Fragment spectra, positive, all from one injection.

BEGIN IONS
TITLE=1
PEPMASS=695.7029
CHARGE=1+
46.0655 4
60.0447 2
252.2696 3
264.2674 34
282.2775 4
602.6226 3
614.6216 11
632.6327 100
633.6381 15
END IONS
Main product ions: 632.6327 C42H82NO2+, 614.6216 C42H80NO+, 282.2775 C18H36NO+, 264.2674 C18H34N+, 46.0655 C2H8N+. C44H91N2O3+; most likely C44H87NO3 as [M+NH4]+. No structure assigned. Confidence 0.78.

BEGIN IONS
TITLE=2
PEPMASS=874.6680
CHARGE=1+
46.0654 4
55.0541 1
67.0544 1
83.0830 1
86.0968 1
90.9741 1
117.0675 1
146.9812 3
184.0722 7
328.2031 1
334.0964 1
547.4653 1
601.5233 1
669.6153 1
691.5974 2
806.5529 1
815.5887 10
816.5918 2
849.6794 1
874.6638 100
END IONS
Fragments with one fitting formula: 86.0968 C5H12N+, 67.0544 C5H7+, 55.0541 C4H7+, 46.0654 C2H8N+.

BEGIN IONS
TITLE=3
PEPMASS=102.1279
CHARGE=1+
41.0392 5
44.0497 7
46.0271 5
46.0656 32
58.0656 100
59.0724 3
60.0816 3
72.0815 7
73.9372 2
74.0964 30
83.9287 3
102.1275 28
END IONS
Losses from the precursor: C2H4 to 74.0964, C4H8 to 46.0656. Peaks explained: 74.0964 C4H12N+, 72.0815 C4H10N+, 58.0656 C3H8N+, 46.0656 C2H8N+, 44.0497 C2H6N+, 41.0392 C3H5+. [M+H]+ of C6H15N, probably Triethylamine, CCN(CC)CC. Confidence 0.80.
Ranked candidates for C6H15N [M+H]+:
  Triethylamine, CCN(CC)CC 0.80
  something else 0.20

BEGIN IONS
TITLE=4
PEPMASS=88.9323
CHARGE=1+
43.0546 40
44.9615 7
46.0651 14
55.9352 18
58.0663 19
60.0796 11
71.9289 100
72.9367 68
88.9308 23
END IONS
Reads as inorganic or metal-containing ion. Confidence 0.80.

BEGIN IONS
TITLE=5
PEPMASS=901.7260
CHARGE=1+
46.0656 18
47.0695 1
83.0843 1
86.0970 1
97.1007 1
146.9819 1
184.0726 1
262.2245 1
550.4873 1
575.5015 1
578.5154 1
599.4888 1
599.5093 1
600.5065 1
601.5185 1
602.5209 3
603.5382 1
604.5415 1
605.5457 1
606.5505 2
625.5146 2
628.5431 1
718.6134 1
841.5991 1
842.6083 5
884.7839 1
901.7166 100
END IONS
Fragments with one fitting formula: 97.1007 C7H13+, 86.0970 C5H12N+, 46.0656 C2H8N+.

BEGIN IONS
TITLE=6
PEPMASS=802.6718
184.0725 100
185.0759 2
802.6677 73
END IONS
C46H93NO7P+; most likely C46H92NO7P as [M+H]+. No structure assigned. This scan alone may not settle the call. Confidence 0.89.

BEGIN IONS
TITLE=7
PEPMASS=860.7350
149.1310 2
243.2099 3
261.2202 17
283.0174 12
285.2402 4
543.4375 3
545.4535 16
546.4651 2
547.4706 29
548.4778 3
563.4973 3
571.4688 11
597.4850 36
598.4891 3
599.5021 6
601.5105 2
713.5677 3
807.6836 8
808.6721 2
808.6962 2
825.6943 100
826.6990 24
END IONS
Losses from the precursor: H2O + NH3 to 825.6943. Main product ions: 825.6943 C53H93O6+, 807.6836 C53H91O5+, 571.4688 C37H63O4+, 547.4706 C35H63O4+, 545.4535 C35H61O4+, 261.2202 C18H29O+. Ion formula probably C53H98NO7+.

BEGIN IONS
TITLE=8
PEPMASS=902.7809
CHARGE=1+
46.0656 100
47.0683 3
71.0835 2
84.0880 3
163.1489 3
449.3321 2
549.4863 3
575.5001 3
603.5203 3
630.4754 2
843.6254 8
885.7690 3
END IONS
Ion formula probably C56H104NO7+. This spectrum alone may not be enough to confirm it. Confidence 0.52.

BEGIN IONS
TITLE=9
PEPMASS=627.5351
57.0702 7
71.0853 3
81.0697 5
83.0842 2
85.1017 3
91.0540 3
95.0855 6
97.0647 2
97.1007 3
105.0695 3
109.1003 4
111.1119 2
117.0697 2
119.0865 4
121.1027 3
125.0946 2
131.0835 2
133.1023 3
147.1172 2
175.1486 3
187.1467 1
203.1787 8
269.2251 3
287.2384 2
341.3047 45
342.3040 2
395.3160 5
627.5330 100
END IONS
Peaks explained: 341.3047 C21H41O3+, 203.1787 C15H23+. Ion formula probably C41H71O4+. Confidence 0.76.

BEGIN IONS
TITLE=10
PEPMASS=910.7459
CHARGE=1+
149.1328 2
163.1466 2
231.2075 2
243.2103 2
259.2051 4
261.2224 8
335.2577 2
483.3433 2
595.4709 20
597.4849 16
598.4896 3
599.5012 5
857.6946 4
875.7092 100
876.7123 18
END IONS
Losses from the precursor: H2O + NH3 to 875.7092. Fragment formulas: 875.7092 C57H95O6+, 599.5012 C39H67O4+, 597.4849 C39H65O4+, 595.4709 C39H63O4+, 259.2051 C18H27O+. Ion formula probably C57H100NO7+.

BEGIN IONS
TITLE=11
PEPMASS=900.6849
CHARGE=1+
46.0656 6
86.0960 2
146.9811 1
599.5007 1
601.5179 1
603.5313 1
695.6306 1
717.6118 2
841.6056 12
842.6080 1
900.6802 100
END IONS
Tentatively the lipid PC O-44:5 (C52H96NO7P, [M+Na]+). This ion alone may not settle the call. Confidence 0.69.

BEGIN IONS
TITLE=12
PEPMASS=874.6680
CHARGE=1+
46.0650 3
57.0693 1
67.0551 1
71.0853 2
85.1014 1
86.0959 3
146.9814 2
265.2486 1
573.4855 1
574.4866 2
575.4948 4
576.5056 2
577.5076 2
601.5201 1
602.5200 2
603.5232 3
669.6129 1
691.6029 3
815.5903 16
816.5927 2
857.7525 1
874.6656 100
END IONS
Losses from the precursor: C3H9N to 815.5903. Fragments with one fitting formula: 86.0959 C5H12N+, 71.0853 C5H11+, 46.0650 C2H8N+. Possible markers: 86.0959 (leucine or isoleucine immonium).

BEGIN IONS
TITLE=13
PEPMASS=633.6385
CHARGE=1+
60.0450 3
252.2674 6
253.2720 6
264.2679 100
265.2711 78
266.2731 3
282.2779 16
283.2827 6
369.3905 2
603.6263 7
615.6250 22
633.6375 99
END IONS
Losses from the precursor: H2O to 615.6250. Probably Cer 42:1;O2, C42H83NO3, as [M+H-H2O]+. What was isolated is the M+1 isotope of that ion. Confidence 0.72.

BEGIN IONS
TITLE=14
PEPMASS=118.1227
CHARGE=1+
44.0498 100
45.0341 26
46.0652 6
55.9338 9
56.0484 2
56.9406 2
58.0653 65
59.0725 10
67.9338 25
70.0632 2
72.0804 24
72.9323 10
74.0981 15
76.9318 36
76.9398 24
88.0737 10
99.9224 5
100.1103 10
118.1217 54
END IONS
Losses from the precursor: C2H6O to 72.0804. Tentatively N,N-Diethylethanolamine, CCN(CC)CCO (C6H15NO, [M+H]+). This spectrum alone may not be enough to confirm it. Confidence 0.55.
Ranked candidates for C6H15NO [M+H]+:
  N,N-Diethylethanolamine, CCN(CC)CCO 0.55
  something else 0.45

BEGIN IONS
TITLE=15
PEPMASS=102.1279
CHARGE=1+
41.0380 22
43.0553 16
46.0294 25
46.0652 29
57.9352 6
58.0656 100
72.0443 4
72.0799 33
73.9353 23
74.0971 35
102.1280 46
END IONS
Losses from the precursor: C2H4 to 74.0971, C4H8 to 46.0652, C3H9N to 43.0553. Main product ions: 74.0971 C4H12N+, 72.0799 C4H10N+, 58.0656 C3H8N+. [M+H]+ of C6H15N, probably Triethylamine, CCN(CC)CC. Class: Organonitrogen compounds. Confidence 0.78.
Ranked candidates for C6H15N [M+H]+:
  Triethylamine, CCN(CC)CC 0.78
  something else 0.22

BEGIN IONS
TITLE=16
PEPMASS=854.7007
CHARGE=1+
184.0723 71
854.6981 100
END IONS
C50H97NO7P+; most likely C50H96NO7P as [M+H]+. No structure assigned. Class: Glycerophospholipids. Confidence 0.82.

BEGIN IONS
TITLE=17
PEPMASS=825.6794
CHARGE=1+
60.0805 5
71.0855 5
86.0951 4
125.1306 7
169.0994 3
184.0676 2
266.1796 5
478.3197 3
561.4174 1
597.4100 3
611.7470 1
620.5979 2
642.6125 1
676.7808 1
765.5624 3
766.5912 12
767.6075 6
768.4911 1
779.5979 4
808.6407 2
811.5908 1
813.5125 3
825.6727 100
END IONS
Fragments with one fitting formula: 71.0855 C5H11+, 60.0805 C3H10N+.

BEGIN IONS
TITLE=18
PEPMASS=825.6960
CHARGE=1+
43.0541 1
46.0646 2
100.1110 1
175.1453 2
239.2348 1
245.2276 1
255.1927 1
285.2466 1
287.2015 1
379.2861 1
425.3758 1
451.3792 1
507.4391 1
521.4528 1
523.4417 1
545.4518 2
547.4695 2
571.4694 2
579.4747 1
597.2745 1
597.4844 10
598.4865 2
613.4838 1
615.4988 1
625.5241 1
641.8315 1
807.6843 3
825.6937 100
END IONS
Losses from the precursor: H2O to 807.6843. Peaks explained: 807.6843 C53H91O5+, 597.4844 C39H65O4+. C53H93O6+; most likely C53H92O6 as [M+H]+. No structure assigned. Class: Glycerolipids. Confidence 0.76.

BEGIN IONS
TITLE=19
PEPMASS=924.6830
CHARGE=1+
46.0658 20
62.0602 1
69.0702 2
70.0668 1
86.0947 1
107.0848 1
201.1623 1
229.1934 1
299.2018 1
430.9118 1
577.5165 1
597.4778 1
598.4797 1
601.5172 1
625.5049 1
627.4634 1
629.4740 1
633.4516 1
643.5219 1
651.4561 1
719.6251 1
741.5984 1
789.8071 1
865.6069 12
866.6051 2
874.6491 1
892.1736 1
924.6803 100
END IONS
Losses from the precursor: C3H9N to 865.6069. Fragments with one fitting formula: 69.0702 C5H9+, 62.0602 C2H8NO+, 46.0658 C2H8N+.

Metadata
Species: Homo sapiens
Mass spectrometer: 6545 Q-TOF LC/MS
Data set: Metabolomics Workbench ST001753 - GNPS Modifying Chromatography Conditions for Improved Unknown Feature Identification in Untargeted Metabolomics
